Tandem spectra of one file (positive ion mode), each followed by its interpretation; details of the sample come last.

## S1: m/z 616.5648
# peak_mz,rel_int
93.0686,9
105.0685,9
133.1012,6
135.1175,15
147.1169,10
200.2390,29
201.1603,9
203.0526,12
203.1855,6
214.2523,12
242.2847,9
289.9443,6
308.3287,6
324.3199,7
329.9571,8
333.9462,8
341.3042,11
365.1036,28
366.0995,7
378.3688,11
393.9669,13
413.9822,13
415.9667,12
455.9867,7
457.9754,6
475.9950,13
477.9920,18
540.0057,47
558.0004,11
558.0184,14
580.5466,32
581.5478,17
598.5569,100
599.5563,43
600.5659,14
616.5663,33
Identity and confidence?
Fragments with one fitting formula: 147.1169 C11H15+, 133.1012 C10H13+, 93.0686 C7H9+. No formula scored well. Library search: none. It comes off at 11.1 min.

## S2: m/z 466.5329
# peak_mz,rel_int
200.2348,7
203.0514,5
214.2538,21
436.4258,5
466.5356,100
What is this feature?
Best ion formula, uncertain: C32H68N+. It comes off at 10.4 min.

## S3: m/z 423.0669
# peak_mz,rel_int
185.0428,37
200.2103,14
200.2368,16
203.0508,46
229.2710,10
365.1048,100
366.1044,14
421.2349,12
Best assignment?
Ranked ion formulas (unconfirmed): C14H21ClNaO11+ 0.11. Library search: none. It comes off at 11.4 min.

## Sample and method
Source given for the study: food metagenome
Mass spectrometer: maXis
Preparation in this study: Standard ethanol extraction of liquid foods; C18 reversed-phase UHPLC on a Bruker maXis Impact, positive polarity data-dependent MS/MS.
Run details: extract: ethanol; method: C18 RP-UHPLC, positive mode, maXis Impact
Title: GFOP - Food - Plate8 normalLQ
